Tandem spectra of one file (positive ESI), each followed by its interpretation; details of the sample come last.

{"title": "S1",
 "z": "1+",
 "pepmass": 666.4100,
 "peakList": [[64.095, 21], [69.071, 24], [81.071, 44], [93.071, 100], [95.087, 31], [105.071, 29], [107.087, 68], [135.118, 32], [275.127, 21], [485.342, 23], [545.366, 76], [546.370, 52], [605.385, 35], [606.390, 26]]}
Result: Unassigned. Eluted at 481 s.

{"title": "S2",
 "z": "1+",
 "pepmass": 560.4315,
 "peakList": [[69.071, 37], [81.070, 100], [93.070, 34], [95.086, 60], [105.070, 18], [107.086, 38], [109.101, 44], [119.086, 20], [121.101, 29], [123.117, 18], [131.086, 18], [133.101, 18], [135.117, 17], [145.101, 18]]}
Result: Small ions: 119.086 C9H11+, 109.101 C8H13+, 107.086 C8H11+, 105.070 C8H9+, 95.086 C7H11+, 93.070 C7H9+, 81.070 C6H9+, 69.071 C5H9+. Eluted at 492 s.

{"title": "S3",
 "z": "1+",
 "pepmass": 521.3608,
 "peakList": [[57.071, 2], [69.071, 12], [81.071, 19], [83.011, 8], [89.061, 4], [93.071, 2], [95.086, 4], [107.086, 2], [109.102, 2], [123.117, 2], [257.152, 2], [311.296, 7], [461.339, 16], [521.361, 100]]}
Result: Small ions: 109.102 C8H13+, 107.086 C8H11+, 95.086 C7H11+, 93.071 C7H9+, 89.061 C4H9O2+, 81.071 C6H9+, 69.071 C5H9+. Possible markers: 89.061 (polyethylene glycol unit). Eluted at 494 s.

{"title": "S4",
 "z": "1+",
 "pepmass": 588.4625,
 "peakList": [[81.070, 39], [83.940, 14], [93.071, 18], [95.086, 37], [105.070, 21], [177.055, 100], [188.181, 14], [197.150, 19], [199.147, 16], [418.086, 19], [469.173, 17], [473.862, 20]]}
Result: Small ions: 105.070 C8H9+, 95.086 C7H11+, 93.071 C7H9+, 81.070 C6H9+. Eluted at 493 s.

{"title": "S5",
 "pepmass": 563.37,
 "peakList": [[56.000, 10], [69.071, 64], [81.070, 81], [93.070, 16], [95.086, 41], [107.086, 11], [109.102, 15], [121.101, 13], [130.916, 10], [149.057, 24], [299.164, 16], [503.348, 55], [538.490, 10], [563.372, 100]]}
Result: Small ions: 109.102 C8H13+, 107.086 C8H11+, 95.086 C7H11+, 93.070 C7H9+, 81.070 C6H9+, 69.071 C5H9+. Eluted at 496 s.

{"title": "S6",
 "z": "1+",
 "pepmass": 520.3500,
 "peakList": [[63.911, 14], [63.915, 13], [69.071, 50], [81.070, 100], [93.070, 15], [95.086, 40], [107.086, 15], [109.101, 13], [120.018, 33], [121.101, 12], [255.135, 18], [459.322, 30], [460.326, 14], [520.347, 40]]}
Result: Small ions: 109.101 C8H13+, 107.086 C8H11+, 95.086 C7H11+, 93.070 C7H9+, 81.070 C6H9+, 69.071 C5H9+. Eluted at 495 s.

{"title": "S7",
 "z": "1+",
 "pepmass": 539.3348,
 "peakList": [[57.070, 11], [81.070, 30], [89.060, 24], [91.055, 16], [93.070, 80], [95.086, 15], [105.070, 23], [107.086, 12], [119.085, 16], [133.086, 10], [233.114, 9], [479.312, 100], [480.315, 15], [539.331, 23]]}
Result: Small ions: 119.085 C9H11+, 107.086 C8H11+, 105.070 C8H9+, 95.086 C7H11+, 93.070 C7H9+, 91.055 C7H7+, 89.060 C4H9O2+, 81.070 C6H9+. Possible markers: 91.055 (benzyl or tropylium), 89.060 (polyethylene glycol unit). Eluted at 493 s.

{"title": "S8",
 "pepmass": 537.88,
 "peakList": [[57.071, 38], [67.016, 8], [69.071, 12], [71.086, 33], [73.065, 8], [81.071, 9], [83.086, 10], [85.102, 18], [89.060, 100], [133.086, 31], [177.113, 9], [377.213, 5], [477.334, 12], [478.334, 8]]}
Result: Small ions: 89.060 C4H9O2+, 85.102 C6H13+, 83.086 C6H11+, 81.071 C6H9+, 73.065 C4H9O+, 71.086 C5H11+, 69.071 C5H9+, 57.071 C4H9+. Possible markers: 89.060 (polyethylene glycol unit). Eluted at 480 s.

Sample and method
Sample origin: Euphorbiaceae
Mass spectrometer: Q-Exactive Plus
Preparation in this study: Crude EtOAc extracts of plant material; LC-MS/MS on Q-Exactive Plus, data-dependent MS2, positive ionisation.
Material: plant crude extract
Method: Q-Exactive Plus, ddMS2, positive mode
Extract: ethyl acetate
Setting: New Caledonia
Study: New Caledonian Euphorbiaceae part2
MassIVE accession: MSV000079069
